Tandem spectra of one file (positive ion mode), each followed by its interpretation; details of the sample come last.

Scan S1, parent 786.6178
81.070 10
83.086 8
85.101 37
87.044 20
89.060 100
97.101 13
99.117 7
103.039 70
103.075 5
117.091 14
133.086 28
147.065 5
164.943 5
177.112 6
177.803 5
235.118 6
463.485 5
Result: Small ions: 147.065 C6H11O4+, 133.086 C6H13O3+, 117.091 C6H13O2+, 103.039 C4H7O3+, 99.117 C7H15+, 97.101 C7H13+, 89.060 C4H9O2+, 87.044 C4H7O2+, 85.101 C6H13+, 83.086 C6H11+, 81.070 C6H9+. Possible markers: 133.086 (polyethylene glycol unit), 89.060 (polyethylene glycol unit). Retention time: 495 s.

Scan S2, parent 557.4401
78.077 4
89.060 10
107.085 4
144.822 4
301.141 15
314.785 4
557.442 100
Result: Composition C30H62NaO7+; not identified further. This ion alone may not settle the call. Retention time: 507 s.

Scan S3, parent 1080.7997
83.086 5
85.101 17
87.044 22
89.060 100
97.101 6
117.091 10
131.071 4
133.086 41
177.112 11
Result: [M+NH4]+ of C54H110O19; a weak lead is CCCCCCCCCCCCCCCCCCOCCOCCOCCOCCOCCOCCOCCOCCOCCOCCOCCOCCOCCOCCOCCOCCOCCOCCO or something close to it. Likely class: Organooxygen compounds. Retention time: 491 s.
Ranked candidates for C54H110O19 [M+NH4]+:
- CCCCCCCCCCCCCCCCCCOCCOCCOCCOCCOCCOCCOCCOCCOCCOCCOCCOCCOCCOCCOCCOCCOCCOCCO: 0.46
- none of these: 0.54
Peak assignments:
- m/z 177.112 C8H17O4+
- m/z 133.086 C6H13O3+
- m/z 131.071 C6H11O3+
- m/z 117.091 C6H13O2+
- m/z 97.101 C7H13+
- m/z 89.060 C4H9O2+
- m/z 87.044 C4H7O2+
- m/z 85.101 C6H13+
- m/z 83.086 C6H11+

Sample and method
Organism listed for the study: Homo sapiens
Mass spectrometer: Q Exactive
Setting: house
Extract: ethanol
Material: surface swab
Data set: Homechem LCMS data
